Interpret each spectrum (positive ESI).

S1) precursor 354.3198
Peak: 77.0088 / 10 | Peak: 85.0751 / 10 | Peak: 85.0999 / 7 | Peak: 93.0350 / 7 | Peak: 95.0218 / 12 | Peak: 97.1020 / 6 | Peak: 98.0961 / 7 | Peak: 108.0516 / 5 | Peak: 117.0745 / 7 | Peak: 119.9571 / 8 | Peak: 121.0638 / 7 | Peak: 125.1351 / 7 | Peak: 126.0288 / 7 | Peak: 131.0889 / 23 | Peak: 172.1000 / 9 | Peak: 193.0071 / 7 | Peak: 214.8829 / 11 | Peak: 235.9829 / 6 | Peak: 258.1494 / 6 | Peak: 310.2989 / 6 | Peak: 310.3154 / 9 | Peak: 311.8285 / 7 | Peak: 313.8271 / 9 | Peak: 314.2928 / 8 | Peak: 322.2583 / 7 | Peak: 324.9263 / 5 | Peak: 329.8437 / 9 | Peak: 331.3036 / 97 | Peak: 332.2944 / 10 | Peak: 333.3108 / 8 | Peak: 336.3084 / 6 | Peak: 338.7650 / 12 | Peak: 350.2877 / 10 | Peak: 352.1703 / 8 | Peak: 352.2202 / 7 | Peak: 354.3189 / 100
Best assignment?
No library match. No formula scored well. Low-mass fragments fit 98.0961 C6H12N+, 97.1020 C7H13+, 93.0350 C6H5O+, 85.0751 C4H9N2+. Observed at 11.0 min.

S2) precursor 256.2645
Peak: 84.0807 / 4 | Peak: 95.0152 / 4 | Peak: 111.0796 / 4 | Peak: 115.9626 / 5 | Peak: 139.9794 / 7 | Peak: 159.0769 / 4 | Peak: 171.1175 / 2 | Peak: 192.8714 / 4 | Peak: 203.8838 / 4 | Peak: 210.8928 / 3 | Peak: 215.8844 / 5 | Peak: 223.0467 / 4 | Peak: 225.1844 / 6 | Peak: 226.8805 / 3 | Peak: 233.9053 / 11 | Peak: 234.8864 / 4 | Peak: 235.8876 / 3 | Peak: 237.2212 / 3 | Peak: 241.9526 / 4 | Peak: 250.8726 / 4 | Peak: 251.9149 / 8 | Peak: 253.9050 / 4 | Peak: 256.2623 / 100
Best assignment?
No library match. No formula scored well. Low-mass fragments fit 84.0807 C5H10N+. Observed at 11.0 min.

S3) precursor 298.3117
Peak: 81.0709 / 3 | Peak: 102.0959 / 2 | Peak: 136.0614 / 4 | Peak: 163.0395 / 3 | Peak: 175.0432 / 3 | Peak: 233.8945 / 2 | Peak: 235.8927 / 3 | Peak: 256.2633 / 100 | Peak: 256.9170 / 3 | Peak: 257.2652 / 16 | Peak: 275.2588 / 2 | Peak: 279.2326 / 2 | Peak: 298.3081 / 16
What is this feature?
Likely formula C19H39NO ([M+H]+, ion C19H40NO+). Class: Fatty Acyls. This scan alone may not settle the call. Estimated probability 0.89. Observed at 11.1 min.
Chance of each structure for C19H39NO [M+H]+: Hexadecanoic acid propylamide, CCCCCCCCCCCCCCCC(=O)NCCC (12%); Palmitoylisopropylamide, CCCCCCCCCCCCCCCC(=O)NC(C)C (7%); other (81%)
Annotated peaks: 298.3081: C19H40NO+ (precursor); 256.2633: C16H34NO+ (C3H6 lost)

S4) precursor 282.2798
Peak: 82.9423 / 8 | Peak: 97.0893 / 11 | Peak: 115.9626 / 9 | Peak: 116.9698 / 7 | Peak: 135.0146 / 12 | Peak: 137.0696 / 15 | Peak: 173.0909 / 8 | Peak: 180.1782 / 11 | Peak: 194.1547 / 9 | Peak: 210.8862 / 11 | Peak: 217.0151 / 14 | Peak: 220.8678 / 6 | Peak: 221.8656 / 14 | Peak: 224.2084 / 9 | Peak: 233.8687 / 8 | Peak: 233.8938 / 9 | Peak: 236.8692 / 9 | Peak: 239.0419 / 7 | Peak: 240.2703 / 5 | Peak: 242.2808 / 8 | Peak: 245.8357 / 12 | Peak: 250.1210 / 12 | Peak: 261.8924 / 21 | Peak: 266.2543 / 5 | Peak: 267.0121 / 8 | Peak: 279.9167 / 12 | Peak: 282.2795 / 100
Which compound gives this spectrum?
Ion formula probably C18H36NO+. This scan alone may not settle the call. Observed at 11.3 min.

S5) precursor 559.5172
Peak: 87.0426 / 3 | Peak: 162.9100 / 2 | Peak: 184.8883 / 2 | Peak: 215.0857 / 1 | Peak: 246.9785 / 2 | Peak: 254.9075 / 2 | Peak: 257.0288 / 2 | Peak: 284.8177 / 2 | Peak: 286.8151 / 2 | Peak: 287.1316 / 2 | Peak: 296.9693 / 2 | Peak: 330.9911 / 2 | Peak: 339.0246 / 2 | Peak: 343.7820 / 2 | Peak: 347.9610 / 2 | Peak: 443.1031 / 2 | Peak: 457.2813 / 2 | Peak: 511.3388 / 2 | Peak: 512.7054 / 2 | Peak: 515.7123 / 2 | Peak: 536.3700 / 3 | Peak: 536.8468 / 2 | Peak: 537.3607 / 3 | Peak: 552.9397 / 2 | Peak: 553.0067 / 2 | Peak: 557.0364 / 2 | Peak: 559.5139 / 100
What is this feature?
Ion formula C34H68N2NaO2+; adduct and structure open. This ion alone may not settle the call. Observed at 11.6 min.

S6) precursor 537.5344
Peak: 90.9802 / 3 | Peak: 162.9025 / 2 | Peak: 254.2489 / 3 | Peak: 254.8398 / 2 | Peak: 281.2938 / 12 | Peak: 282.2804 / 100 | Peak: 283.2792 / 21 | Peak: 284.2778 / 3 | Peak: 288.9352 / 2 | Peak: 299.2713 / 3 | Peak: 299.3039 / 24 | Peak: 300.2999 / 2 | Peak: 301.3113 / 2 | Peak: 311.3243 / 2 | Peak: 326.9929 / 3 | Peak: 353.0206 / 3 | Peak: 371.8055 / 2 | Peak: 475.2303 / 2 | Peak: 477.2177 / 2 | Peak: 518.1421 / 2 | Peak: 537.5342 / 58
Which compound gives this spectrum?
[M+H]+ of C34H68N2O2; a weak lead is N-[2-(hexadecanoylamino)ethyl]hexadecanamide, CCCCCCCCCCCCCCCC(=O)NCCNC(=O)CCCCCCCCCCCCCCC or something close to it. This scan alone may not settle the call. Estimated probability 0.64. Observed at 11.6 min.
Chance of each structure for C34H68N2O2 [M+H]+: N-[2-(hexadecanoylamino)ethyl]hexadecanamide, CCCCCCCCCCCCCCCC(=O)NCCNC(=O)CCCCCCCCCCCCCCC (64%); other (36%)
Annotated peaks: 537.5342: C34H69N2O2+ (precursor); 282.2804: C18H36NO+; 281.2938: C18H37N2+

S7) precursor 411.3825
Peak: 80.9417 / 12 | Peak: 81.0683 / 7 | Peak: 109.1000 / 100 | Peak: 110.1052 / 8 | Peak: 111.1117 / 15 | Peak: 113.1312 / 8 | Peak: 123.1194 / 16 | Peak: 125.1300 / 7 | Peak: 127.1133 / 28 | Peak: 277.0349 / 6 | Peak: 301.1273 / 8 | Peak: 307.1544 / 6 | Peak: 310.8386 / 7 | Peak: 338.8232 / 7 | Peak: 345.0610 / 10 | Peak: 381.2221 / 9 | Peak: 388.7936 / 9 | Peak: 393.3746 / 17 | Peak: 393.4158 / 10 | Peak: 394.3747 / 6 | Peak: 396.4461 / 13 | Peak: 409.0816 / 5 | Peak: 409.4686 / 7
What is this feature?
Ion formula probably C26H51O3+. Observed at 11.8 min.

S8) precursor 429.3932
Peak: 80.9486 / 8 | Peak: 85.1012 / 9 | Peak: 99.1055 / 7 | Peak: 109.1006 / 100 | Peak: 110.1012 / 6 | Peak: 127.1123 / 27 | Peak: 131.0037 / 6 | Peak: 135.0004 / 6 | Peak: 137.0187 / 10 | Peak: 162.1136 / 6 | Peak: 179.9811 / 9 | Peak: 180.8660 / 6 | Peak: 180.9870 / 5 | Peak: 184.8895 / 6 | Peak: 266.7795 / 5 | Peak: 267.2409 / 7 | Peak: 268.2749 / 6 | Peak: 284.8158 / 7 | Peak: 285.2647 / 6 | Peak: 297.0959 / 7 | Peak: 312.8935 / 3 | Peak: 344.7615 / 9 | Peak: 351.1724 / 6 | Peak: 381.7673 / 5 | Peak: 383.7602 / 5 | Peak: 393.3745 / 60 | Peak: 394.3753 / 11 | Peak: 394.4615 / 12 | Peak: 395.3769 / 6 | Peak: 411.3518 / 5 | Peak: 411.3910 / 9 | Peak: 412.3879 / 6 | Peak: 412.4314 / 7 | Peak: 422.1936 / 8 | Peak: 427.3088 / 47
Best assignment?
Ion formula probably C26H53O4+. Estimated probability 0.84. Observed at 11.8 min.
Annotated peaks: 393.3745: C26H49O2+ (2 H2O lost); 127.1123: C8H15O+; 109.1006: C8H13+; 85.1012: C6H13+

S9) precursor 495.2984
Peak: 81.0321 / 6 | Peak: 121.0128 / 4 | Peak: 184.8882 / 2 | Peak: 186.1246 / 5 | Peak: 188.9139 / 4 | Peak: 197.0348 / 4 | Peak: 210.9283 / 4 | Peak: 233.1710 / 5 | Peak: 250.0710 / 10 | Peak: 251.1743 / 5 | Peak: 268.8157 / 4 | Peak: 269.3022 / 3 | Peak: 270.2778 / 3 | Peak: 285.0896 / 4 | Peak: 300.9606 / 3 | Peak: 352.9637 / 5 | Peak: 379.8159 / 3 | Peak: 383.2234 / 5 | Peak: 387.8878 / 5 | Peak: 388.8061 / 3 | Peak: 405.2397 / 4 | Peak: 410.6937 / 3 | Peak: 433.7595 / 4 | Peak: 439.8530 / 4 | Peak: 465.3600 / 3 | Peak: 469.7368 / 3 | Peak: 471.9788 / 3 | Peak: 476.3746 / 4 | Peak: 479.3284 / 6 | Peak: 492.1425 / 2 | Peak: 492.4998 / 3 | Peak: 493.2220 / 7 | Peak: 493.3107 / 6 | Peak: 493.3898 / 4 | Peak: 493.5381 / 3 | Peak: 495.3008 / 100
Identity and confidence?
Ion formula C29H45NaO3P+; adduct and structure open. This ion alone may not settle the call. Observed at 11.8 min.

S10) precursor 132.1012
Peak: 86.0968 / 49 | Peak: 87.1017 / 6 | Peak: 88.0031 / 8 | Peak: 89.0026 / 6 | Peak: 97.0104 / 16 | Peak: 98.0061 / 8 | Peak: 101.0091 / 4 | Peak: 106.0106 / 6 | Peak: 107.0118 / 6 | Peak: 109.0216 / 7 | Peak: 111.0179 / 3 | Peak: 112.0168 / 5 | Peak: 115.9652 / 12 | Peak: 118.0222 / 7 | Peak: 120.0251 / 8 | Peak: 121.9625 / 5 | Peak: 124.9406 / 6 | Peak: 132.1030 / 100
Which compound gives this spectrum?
Ion formula C6H14NO2+; adduct and structure open. This scan alone may not settle the call. Observed at 11.9 min.

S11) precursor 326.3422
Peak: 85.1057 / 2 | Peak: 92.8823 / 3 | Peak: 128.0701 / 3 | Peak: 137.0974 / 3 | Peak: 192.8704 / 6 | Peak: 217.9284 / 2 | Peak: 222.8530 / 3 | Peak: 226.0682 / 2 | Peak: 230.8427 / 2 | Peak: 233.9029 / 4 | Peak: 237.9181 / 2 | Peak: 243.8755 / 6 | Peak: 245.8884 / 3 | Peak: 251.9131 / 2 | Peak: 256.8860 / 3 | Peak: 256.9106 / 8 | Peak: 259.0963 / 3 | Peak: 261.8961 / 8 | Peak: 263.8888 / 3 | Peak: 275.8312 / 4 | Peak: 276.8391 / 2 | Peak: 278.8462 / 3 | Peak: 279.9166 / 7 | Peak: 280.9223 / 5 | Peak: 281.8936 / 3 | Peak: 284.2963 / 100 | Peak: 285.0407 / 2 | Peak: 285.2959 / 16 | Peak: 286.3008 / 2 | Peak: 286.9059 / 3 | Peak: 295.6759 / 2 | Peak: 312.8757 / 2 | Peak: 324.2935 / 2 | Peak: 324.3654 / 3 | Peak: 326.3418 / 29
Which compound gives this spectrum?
Ion formula probably C21H44NO+. Estimated probability 0.83. Observed at 11.9 min.
Annotated peaks: 326.3418: C21H44NO+ (precursor); 284.2963: C18H38NO+ (C3H6 lost)

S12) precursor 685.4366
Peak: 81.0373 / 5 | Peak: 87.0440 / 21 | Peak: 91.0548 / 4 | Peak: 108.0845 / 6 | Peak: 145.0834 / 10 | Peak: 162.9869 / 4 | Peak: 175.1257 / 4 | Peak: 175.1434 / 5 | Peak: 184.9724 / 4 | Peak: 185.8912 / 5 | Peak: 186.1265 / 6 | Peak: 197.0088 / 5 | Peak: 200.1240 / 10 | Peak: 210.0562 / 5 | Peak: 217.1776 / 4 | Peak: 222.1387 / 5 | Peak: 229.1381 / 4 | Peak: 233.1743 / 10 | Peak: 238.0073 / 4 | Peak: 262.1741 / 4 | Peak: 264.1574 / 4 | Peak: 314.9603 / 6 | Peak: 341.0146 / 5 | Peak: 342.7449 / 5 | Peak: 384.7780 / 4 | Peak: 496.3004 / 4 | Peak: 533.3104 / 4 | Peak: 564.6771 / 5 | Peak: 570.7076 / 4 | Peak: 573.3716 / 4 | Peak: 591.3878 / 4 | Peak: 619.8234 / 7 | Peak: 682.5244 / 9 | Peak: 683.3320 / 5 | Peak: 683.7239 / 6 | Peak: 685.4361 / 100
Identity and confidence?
Ion formula probably C42H63NaO4P+. This ion alone may not settle the call. Observed at 12.1 min.

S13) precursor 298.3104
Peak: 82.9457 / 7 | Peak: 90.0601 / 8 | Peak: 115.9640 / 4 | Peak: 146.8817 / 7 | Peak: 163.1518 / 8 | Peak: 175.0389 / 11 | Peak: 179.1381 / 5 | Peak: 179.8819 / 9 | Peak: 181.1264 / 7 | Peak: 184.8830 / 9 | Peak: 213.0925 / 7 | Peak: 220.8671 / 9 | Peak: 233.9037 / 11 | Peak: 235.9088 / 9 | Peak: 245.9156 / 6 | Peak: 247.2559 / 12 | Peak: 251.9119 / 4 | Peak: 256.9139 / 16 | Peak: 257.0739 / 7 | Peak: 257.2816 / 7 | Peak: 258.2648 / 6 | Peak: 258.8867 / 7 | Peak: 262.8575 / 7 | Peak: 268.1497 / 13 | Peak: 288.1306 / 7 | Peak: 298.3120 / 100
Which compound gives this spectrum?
Ion formula probably C19H40NO+. Observed at 12.1 min.

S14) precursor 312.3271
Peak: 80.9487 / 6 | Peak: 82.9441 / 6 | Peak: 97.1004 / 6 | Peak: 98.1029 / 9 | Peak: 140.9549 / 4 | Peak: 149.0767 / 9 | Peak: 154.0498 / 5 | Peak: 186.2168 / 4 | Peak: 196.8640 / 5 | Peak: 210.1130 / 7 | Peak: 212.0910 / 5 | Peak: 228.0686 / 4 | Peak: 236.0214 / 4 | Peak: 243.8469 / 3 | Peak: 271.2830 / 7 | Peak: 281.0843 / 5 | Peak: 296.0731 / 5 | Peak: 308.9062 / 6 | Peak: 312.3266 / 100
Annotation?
Ion formula probably C20H42NO+. This scan alone may not settle the call. Observed at 12.4 min.

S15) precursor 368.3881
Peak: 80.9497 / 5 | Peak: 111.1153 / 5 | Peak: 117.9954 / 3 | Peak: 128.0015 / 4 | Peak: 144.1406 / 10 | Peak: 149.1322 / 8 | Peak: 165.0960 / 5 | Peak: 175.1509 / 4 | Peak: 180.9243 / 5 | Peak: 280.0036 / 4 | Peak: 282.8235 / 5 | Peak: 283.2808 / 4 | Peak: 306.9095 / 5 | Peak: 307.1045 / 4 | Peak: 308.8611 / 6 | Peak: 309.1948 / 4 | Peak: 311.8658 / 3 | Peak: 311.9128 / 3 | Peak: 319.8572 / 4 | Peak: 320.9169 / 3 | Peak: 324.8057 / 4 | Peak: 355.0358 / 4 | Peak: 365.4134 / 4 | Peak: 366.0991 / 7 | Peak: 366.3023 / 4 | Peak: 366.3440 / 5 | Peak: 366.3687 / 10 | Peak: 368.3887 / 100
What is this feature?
Ion formula probably C24H50NO+. This scan alone may not settle the call. Observed at 12.5 min.

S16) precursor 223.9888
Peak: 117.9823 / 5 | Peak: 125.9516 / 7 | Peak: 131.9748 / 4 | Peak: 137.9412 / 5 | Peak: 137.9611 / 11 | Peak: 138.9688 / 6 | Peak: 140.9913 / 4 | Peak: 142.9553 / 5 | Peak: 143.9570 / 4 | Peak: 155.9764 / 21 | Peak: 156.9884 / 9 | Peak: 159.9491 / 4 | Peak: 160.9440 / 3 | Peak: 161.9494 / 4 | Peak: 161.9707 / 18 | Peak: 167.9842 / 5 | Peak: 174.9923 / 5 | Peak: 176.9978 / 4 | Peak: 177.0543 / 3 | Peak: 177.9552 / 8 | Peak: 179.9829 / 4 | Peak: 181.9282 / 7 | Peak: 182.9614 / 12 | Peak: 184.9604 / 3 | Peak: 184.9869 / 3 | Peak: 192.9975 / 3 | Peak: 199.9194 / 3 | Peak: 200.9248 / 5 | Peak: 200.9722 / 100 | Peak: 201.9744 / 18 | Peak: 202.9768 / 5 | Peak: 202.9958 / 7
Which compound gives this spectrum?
Likely inorganic or metal-containing ion. Estimated probability 0.80. Observed at 13.1 min.

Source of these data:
Organism: Mus musculus
MS platform: Bruker impact HD (Q-TOF)
Run details: material: maternal liver; time: embryonic day 17.5
Project: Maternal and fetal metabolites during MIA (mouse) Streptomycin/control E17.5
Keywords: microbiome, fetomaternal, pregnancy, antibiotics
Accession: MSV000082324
